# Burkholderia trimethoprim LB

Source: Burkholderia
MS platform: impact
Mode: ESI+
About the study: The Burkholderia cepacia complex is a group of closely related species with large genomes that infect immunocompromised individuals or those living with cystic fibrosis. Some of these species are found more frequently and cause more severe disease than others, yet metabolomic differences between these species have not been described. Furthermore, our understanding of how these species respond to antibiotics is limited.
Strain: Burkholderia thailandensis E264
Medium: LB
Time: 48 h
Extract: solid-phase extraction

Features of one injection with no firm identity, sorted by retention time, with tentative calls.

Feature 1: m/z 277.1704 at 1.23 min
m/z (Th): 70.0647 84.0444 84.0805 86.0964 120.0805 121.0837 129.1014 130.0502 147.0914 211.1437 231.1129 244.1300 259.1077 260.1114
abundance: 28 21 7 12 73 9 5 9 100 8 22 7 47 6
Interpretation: By mass alone: 147.0914 C9H11N2+, 86.0964 C5H12N+, 84.0805 C5H10N+, 84.0444 C4H6NO+, 70.0647 C4H8N+. Commonly read as 84.0444 (glutamate or glutamine fragment), 70.0647 (proline immonium), though other structures fit.

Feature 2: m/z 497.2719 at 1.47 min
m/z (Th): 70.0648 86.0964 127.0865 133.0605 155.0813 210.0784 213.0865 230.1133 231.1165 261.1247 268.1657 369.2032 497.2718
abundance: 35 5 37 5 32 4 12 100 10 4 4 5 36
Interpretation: [M+H]+ of C22H36N6O7; a weak lead is CCC(C)C(NC(=O)C1CCCN1C(=O)CN)C(=O)N1CCCC1C(=O)NC(CC(N)=O)C(=O)O or something close to it. Likely class: Polypeptides.
Ranked candidates for C22H36N6O7 [M+H]+: 20% CCC(C)C(NC(=O)C1CCCN1C(=O)CN)C(=O)N1CCCC1C(=O)NC(CC(N)=O)C(=O)O; 6% CC(C)CC(NC(=O)C1CCCN1C(=O)CN)C(=O)N1CCCC1C(=O)NC(CC(N)=O)C(=O)O (in silico); 74% something else
Peaks: m/z 497.2718 C22H37N6O7+ precursor; m/z 268.1657 C13H22N3O3+; m/z 230.1133 C9H16N3O4+; m/z 213.0865 C9H13N2O4+; m/z 155.0813 C7H11N2O2+; m/z 133.0605 C4H9N2O3+; m/z 127.0865 C6H11N2O+; m/z 86.0964 C5H12N+; m/z 70.0648 C4H8N+

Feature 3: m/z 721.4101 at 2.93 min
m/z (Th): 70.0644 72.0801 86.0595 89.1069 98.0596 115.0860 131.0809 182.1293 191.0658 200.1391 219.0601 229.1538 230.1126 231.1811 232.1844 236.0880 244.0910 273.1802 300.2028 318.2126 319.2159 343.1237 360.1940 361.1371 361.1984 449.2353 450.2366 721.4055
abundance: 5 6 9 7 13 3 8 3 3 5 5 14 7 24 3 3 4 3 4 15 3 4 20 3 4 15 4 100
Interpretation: By mass alone: 131.0809 C5H11N2O2+, 115.0860 C5H11N2O+, 89.1069 C4H13N2+, 86.0595 C4H8NO+, 72.0801 C4H10N+, 70.0644 C4H8N+. Commonly read as 70.0644 (proline immonium), though other structures fit.
